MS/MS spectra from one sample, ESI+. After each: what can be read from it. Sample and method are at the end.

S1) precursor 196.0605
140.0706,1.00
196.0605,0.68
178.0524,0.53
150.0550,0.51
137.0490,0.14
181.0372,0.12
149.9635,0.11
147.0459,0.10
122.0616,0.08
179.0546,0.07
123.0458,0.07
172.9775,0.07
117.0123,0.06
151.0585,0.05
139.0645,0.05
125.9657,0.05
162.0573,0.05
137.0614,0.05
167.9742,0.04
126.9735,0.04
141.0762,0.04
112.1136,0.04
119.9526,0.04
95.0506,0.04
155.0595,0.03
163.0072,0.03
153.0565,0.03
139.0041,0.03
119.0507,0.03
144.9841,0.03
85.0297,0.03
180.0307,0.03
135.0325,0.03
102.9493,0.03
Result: Ion C9H10NO4+, likely [M+H]+ of C9H9NO4; structure open. Retention time: 0.5 min.
Assigned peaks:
- 196.0605 C9H10NO4+ precursor
- 181.0372 C8H7NO4+•
- 150.0550 C8H8NO2+
- 140.0706 C7H10NO2+
Possible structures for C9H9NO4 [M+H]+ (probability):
- 2-Hydroxy-7-methoxy-2H-1,4-benzoxazin-3(4H)-one, COc1ccc2c(c1)OC(O)C(=O)N2 (26%)
- not listed (74%)

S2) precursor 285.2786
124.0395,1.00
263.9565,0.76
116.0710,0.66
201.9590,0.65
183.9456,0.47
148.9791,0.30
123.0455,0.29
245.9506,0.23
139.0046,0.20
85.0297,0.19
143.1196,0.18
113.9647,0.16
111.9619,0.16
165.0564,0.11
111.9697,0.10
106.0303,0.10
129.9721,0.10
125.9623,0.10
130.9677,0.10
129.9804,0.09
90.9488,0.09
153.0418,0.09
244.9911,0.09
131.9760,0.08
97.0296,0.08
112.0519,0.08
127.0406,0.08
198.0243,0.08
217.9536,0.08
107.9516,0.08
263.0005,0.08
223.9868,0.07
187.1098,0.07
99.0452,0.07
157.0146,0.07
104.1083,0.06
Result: Composition C18H37O2+; not identified further. This scan alone may not settle the call. Much of the strong signal is not assigned to this ion. Retention time: 0.5 min.

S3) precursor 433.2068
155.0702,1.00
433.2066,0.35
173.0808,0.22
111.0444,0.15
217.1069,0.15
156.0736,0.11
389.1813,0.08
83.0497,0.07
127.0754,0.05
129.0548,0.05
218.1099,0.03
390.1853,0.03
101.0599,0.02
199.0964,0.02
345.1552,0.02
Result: [M+H]+ of C20H32O10; best candidate, uncertain: 1,4,7,14,17,20-hexaoxacyclohexacosane-8,13,21,26-tetrone, O=C1CCCCC(=O)OCCOCCOC(=O)CCCCC(=O)OCCOCCO1. Class: Carboxylic acids and derivatives. Retention time: 0.4 min.
Assigned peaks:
- 433.2066 C20H33O10+ precursor
- 389.1813 C18H29O9+
- 217.1069 C10H17O5+
- 173.0808 C8H13O4+
- 155.0702 C8H11O3+
- 129.0548 C6H9O3+
- 127.0754 C7H11O2+
- 111.0444 C6H7O2+
- 83.0497 C5H7O+
Possible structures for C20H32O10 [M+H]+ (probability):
- 1,4,7,14,17,20-hexaoxacyclohexacosane-8,13,21,26-tetrone, O=C1CCCCC(=O)OCCOCCOC(=O)CCCCC(=O)OCCOCCO1 (67%)
- not listed (33%)

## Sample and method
Sample origin: Zea mays
MS platform: Q-Exactive
Method: Q-Exactive LC-MS/MS
Health: healthy
Data set: 3D-Maize I
